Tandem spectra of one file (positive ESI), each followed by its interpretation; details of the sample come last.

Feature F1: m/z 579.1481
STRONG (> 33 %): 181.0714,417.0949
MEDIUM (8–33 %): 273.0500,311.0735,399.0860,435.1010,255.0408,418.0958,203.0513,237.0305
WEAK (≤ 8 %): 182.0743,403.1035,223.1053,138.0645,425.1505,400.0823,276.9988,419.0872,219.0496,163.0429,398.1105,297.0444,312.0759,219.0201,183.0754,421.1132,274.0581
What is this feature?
Losses from the precursor: C6H10O5 to 417.0949, C12H20O10 to 255.0408. tR 0.7 min.

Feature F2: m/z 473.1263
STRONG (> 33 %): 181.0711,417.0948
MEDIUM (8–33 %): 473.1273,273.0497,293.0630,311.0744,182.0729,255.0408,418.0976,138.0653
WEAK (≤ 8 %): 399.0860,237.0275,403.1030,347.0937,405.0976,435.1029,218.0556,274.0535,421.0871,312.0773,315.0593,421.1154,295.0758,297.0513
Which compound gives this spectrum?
Ion formula probably C18H26NaO13+. Another ion of the same compound would help confirm this. tR 0.7 min.
Annotated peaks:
- 181.0711 C6H13O6+
- 293.0630 C12H14NaO7+
- 311.0744 C14H15O8+
- 347.0937 C12H20NaO10+
- 473.1273 C18H26NaO13+ precursor

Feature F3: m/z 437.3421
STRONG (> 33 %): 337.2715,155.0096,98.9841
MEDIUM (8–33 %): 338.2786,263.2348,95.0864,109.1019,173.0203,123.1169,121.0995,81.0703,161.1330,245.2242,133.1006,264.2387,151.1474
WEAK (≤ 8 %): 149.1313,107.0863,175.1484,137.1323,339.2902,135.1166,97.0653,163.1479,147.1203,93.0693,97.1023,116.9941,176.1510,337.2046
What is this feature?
Composition C30H45O2+; not identified further. A better scan would help confirm this. Much of the strong signal is not assigned to this ion. tR 7.1 min.

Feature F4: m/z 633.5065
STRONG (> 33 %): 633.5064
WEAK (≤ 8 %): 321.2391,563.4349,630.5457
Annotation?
Ion formula probably C37H70NaO6+. tR 11.5 min.

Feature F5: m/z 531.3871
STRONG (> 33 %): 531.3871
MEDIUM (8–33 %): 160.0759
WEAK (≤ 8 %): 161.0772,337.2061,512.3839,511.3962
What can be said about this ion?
Composition C27H56NaO8+; not identified further. Another ion of the same compound would help confirm this. tR 8.1 min.

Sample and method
Source given for the study: food metagenome
Instrument: maXis
Study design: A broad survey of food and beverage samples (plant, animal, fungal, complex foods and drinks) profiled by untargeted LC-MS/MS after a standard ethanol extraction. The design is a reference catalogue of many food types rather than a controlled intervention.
Sample metadata: material: Caramel_candy_chocolate_covered; food category: food_source_complex; extract: ethanol-water (19:1); method: C18 reverse phase UHPLC, ESI positive, Bruker maXis impact HD; setting: solid material, frozen
Project: GFOP - Food - Beverage - Data set 1
Tags: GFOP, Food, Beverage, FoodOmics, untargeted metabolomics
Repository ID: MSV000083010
